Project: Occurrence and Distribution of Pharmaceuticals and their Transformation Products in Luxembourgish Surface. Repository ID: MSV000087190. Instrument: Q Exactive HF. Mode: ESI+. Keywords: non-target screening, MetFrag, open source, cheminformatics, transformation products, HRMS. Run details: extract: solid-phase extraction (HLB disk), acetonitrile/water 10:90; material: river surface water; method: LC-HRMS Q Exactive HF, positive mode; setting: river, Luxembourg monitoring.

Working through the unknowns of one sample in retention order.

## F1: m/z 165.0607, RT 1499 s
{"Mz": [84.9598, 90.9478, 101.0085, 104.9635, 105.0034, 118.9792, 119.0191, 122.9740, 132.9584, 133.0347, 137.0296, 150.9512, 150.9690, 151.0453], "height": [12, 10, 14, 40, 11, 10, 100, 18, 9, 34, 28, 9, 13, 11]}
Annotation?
Probably not a sample metabolite as such: magnesium adduct ion, MgC4H13O5+. This scan alone may not settle the call.

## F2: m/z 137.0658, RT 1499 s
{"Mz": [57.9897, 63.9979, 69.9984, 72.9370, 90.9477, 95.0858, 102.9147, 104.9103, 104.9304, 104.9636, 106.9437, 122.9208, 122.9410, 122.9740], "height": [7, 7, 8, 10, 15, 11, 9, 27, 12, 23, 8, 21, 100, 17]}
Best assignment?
Reads as inorganic or metal-containing ion. This scan alone may not settle the call.

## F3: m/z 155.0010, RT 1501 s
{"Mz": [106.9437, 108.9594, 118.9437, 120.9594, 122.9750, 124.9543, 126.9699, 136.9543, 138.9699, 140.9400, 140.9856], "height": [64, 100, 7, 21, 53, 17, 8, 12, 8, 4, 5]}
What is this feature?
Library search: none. No confident formula. Precursor loses CH4O to 122.9750, C2H6O to 108.9594.

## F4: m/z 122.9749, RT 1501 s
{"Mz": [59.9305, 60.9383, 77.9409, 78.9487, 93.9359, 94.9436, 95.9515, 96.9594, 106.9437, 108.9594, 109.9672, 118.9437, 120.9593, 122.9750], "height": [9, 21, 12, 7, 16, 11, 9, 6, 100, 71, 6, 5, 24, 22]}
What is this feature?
Reads as inorganic or metal-containing ion.

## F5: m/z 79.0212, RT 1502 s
{"Mz": [61.0108, 62.0186, 63.9979, 79.0212], "height": [22, 5, 64, 100], "annotation": ["C2H5S+ (loss of H2O)", "", "", "precursor"]}
Annotation?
Best structure, with high confidence: Dimethyl sulfoxide, C[S+](C)[O-] (C2H6OS, [M+H]+).
Possible structures for C2H6OS [M+H]+ (probability): Dimethyl sulfoxide, C[S+](C)[O-] (0.90); something else (0.10)

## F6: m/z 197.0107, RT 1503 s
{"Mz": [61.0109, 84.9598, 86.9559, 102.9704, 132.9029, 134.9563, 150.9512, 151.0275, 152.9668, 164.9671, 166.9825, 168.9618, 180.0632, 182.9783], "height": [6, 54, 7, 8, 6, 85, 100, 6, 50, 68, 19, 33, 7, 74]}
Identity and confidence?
Reads as inorganic or metal-containing ion.

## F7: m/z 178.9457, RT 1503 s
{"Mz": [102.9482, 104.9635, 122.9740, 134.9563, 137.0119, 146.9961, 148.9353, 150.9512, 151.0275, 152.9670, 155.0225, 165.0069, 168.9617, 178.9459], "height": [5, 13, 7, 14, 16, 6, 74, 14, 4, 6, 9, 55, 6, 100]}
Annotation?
Reads as inorganic or metal-containing ion.

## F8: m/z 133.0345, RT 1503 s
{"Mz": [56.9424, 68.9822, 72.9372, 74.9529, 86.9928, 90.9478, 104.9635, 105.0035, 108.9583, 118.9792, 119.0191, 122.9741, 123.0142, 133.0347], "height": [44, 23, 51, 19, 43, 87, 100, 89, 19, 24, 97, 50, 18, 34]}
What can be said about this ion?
Probably not a sample metabolite as such: magnesium adduct ion, MgC3H9O4+. This scan alone may not settle the call.

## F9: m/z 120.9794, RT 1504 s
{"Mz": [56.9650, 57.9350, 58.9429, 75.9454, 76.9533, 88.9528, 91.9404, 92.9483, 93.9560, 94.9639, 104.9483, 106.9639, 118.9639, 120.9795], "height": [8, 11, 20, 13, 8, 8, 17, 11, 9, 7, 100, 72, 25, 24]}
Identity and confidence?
Reads as inorganic or metal-containing ion.

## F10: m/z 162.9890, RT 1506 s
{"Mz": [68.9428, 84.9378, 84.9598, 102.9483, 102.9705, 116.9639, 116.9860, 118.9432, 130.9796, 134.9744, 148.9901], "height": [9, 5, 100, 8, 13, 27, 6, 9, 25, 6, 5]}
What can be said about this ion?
Reads as inorganic or metal-containing ion.

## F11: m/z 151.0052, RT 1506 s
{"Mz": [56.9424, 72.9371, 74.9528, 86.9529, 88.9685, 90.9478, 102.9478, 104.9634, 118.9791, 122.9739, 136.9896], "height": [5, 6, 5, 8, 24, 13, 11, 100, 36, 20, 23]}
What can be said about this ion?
Reads as inorganic or metal-containing ion.

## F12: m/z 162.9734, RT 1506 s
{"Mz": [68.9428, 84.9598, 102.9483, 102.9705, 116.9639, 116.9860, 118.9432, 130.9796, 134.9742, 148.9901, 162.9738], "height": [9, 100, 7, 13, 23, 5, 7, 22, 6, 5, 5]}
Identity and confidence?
Reads as inorganic or metal-containing ion.

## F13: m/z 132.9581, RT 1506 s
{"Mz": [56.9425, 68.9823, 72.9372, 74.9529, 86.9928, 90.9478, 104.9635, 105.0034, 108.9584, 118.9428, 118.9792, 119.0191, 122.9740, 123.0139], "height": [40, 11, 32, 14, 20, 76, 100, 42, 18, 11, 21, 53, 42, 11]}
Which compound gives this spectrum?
Reads as inorganic or metal-containing ion.

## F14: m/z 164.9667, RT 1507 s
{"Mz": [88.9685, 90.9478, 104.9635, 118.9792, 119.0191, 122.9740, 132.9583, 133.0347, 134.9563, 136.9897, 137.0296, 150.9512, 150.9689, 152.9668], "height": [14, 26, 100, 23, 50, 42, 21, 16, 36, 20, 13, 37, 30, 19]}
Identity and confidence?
Reads as inorganic or metal-containing ion.

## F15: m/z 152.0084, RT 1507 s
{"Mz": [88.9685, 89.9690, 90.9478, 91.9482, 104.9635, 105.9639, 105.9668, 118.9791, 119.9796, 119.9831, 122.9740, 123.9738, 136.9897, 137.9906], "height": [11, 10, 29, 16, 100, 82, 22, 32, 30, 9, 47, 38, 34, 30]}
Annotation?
Reads as inorganic or metal-containing ion.

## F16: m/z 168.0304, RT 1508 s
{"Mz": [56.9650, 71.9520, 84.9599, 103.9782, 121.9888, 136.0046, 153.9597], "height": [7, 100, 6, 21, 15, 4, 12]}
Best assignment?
Reads as inorganic or metal-containing ion.

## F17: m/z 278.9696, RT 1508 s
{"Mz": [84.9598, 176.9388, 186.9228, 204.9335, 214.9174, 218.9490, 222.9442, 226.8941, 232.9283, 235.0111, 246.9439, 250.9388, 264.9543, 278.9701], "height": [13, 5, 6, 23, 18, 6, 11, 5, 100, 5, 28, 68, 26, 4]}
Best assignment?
Reads as inorganic or metal-containing ion.

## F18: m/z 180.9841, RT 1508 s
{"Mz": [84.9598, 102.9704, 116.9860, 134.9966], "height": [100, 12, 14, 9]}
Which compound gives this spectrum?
Reads as inorganic or metal-containing ion.

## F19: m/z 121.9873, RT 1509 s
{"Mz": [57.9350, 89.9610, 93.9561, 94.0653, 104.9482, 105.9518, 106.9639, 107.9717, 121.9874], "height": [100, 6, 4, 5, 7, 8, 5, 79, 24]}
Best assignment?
Reads as inorganic or metal-containing ion.

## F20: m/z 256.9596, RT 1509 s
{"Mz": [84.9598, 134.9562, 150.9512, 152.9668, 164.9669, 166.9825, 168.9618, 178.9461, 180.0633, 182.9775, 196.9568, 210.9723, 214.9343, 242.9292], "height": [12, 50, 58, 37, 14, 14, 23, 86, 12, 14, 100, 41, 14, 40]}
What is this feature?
Reads as inorganic or metal-containing ion.

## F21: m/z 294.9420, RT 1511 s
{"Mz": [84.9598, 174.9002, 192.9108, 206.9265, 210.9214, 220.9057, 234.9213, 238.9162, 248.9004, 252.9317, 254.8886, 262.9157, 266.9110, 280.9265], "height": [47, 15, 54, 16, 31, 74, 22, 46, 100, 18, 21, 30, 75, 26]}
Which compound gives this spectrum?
Reads as inorganic or metal-containing ion.

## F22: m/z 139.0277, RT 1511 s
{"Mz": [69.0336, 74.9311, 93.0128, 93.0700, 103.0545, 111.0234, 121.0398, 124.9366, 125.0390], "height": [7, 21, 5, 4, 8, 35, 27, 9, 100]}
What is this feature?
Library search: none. No confident formula. Low-mass fragments fit 69.0336 C4H5O+.

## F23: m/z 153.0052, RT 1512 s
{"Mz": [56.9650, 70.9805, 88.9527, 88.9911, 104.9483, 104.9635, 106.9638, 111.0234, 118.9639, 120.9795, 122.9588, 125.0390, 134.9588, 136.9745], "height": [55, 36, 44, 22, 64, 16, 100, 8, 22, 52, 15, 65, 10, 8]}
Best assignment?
Reads as inorganic or metal-containing ion.

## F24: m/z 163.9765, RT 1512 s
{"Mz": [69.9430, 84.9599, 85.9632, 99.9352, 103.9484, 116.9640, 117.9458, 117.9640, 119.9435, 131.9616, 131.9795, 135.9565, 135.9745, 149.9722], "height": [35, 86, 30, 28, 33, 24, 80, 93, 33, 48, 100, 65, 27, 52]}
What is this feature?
Reads as inorganic or metal-containing ion.

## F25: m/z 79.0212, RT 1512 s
{"Mz": [61.0108, 62.0186, 63.9979, 79.0212], "height": [22, 5, 62, 100], "annotation": ["C2H5S+ (loss of H2O)", "", "", "precursor"]}
Identity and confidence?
Best structure, with high confidence: Dimethyl sulfoxide, C[S+](C)[O-] (C2H6OS, [M+H]+).
Possible structures for C2H6OS [M+H]+ (probability): Dimethyl sulfoxide, C[S+](C)[O-] (0.90); something else (0.10)

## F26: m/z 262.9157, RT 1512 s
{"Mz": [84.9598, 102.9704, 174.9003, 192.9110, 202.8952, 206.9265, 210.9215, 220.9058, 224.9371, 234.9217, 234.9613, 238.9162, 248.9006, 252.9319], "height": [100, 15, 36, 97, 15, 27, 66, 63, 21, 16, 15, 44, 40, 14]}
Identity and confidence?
Reads as inorganic or metal-containing ion.

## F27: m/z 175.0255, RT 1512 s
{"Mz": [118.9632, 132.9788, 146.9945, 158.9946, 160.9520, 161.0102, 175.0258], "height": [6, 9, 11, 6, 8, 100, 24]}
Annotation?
Probably not a sample metabolite as such: calcium adduct ion, CaC3H12O4Na+.

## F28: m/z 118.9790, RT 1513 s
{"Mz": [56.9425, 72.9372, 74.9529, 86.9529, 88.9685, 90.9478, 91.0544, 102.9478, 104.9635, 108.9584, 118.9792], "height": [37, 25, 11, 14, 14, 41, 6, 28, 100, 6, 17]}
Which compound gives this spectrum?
Reads as inorganic or metal-containing ion.

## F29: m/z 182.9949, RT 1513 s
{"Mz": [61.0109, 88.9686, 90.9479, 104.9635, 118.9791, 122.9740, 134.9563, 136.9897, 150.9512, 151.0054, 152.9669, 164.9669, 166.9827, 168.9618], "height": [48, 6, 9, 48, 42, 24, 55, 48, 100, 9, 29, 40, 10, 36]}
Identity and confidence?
Reads as inorganic or metal-containing ion.
